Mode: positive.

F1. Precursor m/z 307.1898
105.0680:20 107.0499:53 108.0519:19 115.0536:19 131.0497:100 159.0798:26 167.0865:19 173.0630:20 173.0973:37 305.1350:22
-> Best ion formula, uncertain: C18H27O4+. Some main peaks are unassigned, so the spectrum may be mixed. RT 227 s.

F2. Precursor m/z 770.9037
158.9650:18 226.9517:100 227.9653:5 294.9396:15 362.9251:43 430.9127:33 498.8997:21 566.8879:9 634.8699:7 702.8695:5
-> Probably not a sample metabolite as such: salt cluster ion, C12H22O20P2Na8K+. RT 575 s.

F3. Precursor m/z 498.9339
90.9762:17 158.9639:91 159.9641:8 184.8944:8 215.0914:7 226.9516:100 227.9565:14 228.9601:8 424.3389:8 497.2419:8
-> Reads as inorganic or metal-containing ion. RT 578 s.

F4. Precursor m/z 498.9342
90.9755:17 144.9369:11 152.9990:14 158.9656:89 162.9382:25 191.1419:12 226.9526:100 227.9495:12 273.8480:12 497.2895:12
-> Reads as inorganic or metal-containing ion. RT 579 s.

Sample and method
Source given for the study: LapTop
Instrument: maXis
Study design: 47 runs from 96-well plate positions, measured on a maXis instrument.
Dataset: LapTop v2
